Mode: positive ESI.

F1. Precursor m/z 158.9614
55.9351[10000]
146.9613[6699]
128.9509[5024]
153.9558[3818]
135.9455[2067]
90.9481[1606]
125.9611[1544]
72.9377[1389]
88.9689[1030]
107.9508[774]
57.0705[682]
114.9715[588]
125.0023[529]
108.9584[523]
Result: Reads as inorganic or metal-containing ion. Elutes at 1.4 min.

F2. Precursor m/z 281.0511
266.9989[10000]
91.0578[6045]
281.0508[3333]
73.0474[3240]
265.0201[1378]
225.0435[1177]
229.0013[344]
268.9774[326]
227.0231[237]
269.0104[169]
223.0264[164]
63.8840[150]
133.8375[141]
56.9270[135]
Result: Reads as siloxane background ion. Elutes at 1.4 min.

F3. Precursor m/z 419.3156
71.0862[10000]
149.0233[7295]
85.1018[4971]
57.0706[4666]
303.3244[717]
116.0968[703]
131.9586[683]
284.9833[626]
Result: Likely formula C26H42O4 ([M+H]+, ion C26H43O4+). Class: Benzene and substituted derivatives. Elutes at 1.5 min.
Candidates for C26H42O4 [M+H]+, with the chance of each: Diisononyl phthalate, CC(C)CCCCCCOC(=O)c1ccccc1C(=O)OCCCCCCC(C)C (0.30); Bis(3,5,5-trimethylhexyl) phthalate, CC(CCOC(=O)c1ccccc1C(=O)OCCC(C)CC(C)(C)C)CC(C)(C)C (0.05); bis(2,4-dimethylheptyl) benzene-1,2-dicarboxylate, CCCC(C)CC(C)COC(=O)c1ccccc1C(=O)OCC(C)CC(C)CCC (0.03); other (0.62)

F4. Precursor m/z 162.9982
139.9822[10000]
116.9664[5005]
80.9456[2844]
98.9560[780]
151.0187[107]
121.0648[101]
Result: Reads as inorganic or metal-containing ion. Elutes at 1.6 min.

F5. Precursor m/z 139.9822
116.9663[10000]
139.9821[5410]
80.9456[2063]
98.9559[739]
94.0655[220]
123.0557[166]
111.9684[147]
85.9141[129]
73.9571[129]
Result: Reads as inorganic or metal-containing ion. Elutes at 1.6 min.

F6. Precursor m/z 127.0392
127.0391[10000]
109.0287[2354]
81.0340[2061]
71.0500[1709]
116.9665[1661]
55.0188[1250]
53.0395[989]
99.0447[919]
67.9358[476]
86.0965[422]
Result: Neutral losses: H2O to 109.0287, CO to 99.0447, CH2O2 to 81.0340, C2H2O3 to 53.0395. Small ions: 109.0287 C6H5O2+, 99.0447 C5H7O2+, 81.0340 C5H5O+. Elutes at 1.7 min.

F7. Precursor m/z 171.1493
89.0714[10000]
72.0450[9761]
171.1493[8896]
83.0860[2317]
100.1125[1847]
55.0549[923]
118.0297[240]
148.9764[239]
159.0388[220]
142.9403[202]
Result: Likely formula C9H18N2O ([M+H]+, ion C9H19N2O+). Elutes at 1.9 min.
Candidates for C9H18N2O [M+H]+, with the chance of each: 3-Cyclohexyl-1,1-dimethylurea, CN(C)C(=O)NC1CCCCC1 (0.28); other (0.72)

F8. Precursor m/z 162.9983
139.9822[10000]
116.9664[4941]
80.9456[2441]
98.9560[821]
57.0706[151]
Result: Reads as inorganic or metal-containing ion. Elutes at 1.9 min.

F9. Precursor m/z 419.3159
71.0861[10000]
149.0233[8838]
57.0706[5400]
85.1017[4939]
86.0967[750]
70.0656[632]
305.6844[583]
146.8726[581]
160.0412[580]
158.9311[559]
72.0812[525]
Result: Fragments: 149.0233 C8H5O3+, 71.0861 C5H11+, 57.0706 C4H9+. Likely formula C26H42O4 ([M+H]+, ion C26H43O4+). Elutes at 2.0 min.
Candidates for C26H42O4 [M+H]+, with the chance of each: Diisononyl phthalate, CC(C)CCCCCCOC(=O)c1ccccc1C(=O)OCCCCCCC(C)C (0.30); Bis(3,5,5-trimethylhexyl) phthalate, CC(CCOC(=O)c1ccccc1C(=O)OCCC(C)CC(C)(C)C)CC(C)(C)C (0.05); bis(2,4-dimethylheptyl) benzene-1,2-dicarboxylate, CCCC(C)CC(C)COC(=O)c1ccccc1C(=O)OCC(C)CC(C)CCC (0.03); other (0.62)

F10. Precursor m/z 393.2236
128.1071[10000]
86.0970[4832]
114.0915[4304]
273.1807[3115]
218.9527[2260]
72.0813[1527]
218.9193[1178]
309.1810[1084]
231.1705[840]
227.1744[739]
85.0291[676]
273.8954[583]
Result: Fragment formulas: 128.1071 C7H14NO+, 114.0915 C6H12NO+, 86.0970 C5H12N+. Likely formula C17H32N2O8 ([M+H]+, ion C17H33N2O8+). Elutes at 2.0 min.

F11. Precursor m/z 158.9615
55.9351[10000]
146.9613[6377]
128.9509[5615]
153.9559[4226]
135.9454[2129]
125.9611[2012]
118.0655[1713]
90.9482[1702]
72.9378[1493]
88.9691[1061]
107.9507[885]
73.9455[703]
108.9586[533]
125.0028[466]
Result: Reads as inorganic or metal-containing ion. Elutes at 2.0 min.

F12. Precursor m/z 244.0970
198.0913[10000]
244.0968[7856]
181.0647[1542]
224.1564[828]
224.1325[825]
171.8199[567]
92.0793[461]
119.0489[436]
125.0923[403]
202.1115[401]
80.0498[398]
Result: Neutral losses: CH2O2 to 198.0913. Likely formula C14H13NO3 ([M+H]+, ion C14H14NO3+). Elutes at 2.1 min.

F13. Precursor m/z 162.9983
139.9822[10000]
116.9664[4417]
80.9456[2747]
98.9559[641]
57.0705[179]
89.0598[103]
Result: Reads as inorganic or metal-containing ion. Elutes at 2.2 min.

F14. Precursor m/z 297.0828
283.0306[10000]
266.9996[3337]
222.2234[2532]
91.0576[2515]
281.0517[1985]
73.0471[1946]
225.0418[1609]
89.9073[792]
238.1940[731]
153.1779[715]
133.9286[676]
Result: Likely iron adduct ion: FeC10H25O4S+. Elutes at 2.3 min.

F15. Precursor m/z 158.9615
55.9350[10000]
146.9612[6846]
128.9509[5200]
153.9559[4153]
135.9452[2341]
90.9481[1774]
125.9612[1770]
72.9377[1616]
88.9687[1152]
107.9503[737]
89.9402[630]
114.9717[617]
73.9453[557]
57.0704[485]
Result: Reads as inorganic or metal-containing ion. Elutes at 2.4 min.

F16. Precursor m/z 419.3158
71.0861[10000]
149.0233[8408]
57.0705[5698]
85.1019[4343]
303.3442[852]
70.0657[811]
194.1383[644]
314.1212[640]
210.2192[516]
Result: Likely formula C26H42O4 ([M+H]+, ion C26H43O4+). Elutes at 2.4 min.
Candidates for C26H42O4 [M+H]+, with the chance of each: Diisononyl phthalate, CC(C)CCCCCCOC(=O)c1ccccc1C(=O)OCCCCCCC(C)C (0.30); Bis(3,5,5-trimethylhexyl) phthalate, CC(CCOC(=O)c1ccccc1C(=O)OCCC(C)CC(C)(C)C)CC(C)(C)C (0.05); bis(2,4-dimethylheptyl) benzene-1,2-dicarboxylate, CCCC(C)CC(C)COC(=O)c1ccccc1C(=O)OCC(C)CC(C)CCC (0.03); other (0.62)

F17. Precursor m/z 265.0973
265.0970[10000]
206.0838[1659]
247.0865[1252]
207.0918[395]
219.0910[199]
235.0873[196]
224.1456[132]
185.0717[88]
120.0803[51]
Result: Neutral losses: H2O to 247.0865, CH2O to 235.0873. Fragments: 247.0865 C16H11N2O+, 235.0873 C15H11N2O+, 207.0918 C14H11N2+, 185.0717 C11H9N2O+. [M+H]+ of C16H12N2O2, probably Perlolyrine, OCc1ccc(-c2nccc3c2[nH]c2ccccc23)o1. Elutes at 2.4 min.
Candidates for C16H12N2O2 [M+H]+, with the chance of each: Perlolyrine, OCc1ccc(-c2nccc3c2[nH]c2ccccc23)o1 (0.73); other (0.27)

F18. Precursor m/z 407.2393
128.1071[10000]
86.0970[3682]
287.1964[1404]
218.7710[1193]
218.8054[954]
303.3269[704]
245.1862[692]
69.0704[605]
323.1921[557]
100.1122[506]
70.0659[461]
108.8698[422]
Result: Small ions: 128.1071 C7H14NO+, 100.1122 C6H14N+, 86.0970 C5H12N+, 69.0704 C5H9+. Commonly read as 86.0970 (leucine or isoleucine immonium), though other structures fit. Ranked ion formulas (unconfirmed): C18H35N2O8+ (score 0.20, explains 63%). Elutes at 2.4 min.

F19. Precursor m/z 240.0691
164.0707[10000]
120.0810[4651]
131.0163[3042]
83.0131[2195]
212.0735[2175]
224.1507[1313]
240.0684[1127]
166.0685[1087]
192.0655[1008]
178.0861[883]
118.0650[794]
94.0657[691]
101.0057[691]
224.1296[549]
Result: Neutral losses: CH4S to 192.0655, C2H2O3 to 166.0685. Fragment formulas: 164.0707 C9H10NO2+, 131.0163 C5H7O2S+, 120.0810 C8H10N+, 83.0131 C4H3O2+. Tentative composition C11H14NO3S+. Elutes at 2.4 min.
Candidates for C11H13NO3S [M+H]+, with the chance of each: CSCCC1C(=O)OCc2ccc(C=O)n21 (0.10); other (0.90)

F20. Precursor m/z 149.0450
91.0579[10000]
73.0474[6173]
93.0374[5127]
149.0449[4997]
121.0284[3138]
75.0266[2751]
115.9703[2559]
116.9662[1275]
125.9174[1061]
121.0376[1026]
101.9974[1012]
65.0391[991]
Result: No confident match or formula. Elutes at 2.5 min.

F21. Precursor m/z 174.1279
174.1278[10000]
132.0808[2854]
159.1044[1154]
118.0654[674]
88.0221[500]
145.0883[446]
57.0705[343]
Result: Neutral losses: C3H6 to 132.0808, C4H8 to 118.0654. [M+H]+ of C12H15N; best candidate, uncertain: 2,2,4-Trimethyl-1,2-dihydroquinoline, CC1=CC(C)(C)Nc2ccccc21. Elutes at 2.5 min.
Candidates for C12H15N [M+H]+, with the chance of each: 2,2,4-Trimethyl-1,2-dihydroquinoline, CC1=CC(C)(C)Nc2ccccc21 (0.66); other (0.34)

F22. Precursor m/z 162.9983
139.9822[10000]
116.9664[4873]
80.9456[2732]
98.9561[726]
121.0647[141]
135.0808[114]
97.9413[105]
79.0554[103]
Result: Reads as inorganic or metal-containing ion. Elutes at 2.6 min.

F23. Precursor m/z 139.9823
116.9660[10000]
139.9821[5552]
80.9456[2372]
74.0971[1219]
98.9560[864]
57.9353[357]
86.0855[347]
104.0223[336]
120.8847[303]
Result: Reads as inorganic or metal-containing ion. Elutes at 2.7 min.

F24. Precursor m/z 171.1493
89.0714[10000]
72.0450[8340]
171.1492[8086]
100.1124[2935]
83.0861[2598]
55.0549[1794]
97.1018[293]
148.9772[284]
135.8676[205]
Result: Likely formula C9H18N2O ([M+H]+, ion C9H19N2O+). Elutes at 2.7 min.
Candidates for C9H18N2O [M+H]+, with the chance of each: 3-Cyclohexyl-1,1-dimethylurea, CN(C)C(=O)NC1CCCCC1 (0.28); other (0.72)

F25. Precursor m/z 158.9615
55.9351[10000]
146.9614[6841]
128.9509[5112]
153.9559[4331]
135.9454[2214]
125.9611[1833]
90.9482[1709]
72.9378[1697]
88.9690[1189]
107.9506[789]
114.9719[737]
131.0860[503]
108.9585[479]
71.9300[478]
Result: Reads as inorganic or metal-containing ion. Elutes at 2.8 min.

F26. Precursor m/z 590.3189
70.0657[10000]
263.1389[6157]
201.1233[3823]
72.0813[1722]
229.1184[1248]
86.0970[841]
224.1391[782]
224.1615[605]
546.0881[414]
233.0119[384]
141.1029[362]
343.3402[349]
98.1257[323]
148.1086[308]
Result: [M+H]+ of C29H43N5O8; a weak lead is CC(C)CC(N)C(=O)NC(C(=O)NC(Cc1ccccc1)C(=O)N1CCCC1C(=O)NC(CC(=O)O)C(=O)O)C(C)C or something close to it. Elutes at 2.8 min.

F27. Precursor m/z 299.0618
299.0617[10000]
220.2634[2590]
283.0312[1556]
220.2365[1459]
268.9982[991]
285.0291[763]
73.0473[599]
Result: Tentative composition C12H16N2O3PS+. A better scan would help confirm this. Elutes at 2.8 min.

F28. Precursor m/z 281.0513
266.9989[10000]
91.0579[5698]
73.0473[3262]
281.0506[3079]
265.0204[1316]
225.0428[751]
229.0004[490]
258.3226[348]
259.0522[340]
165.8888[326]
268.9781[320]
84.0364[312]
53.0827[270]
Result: Reads as siloxane background ion. Elutes at 2.9 min.

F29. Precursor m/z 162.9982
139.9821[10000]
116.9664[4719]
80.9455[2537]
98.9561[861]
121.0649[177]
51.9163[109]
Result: Reads as inorganic or metal-containing ion. Elutes at 2.9 min.

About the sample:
Listed for the study as a whole: Botrytis cinerea, Bacillus subtilis
Instrument: Q Exactive HF
Study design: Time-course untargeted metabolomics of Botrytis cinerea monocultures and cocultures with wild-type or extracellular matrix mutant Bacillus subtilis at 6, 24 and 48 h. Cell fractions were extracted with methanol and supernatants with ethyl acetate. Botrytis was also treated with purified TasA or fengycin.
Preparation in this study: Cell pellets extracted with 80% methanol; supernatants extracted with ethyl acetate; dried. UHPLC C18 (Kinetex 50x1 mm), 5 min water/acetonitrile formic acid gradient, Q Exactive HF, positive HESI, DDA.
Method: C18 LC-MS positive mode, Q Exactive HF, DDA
Project: Botrytis-Bacillus - Interaction
Keywords: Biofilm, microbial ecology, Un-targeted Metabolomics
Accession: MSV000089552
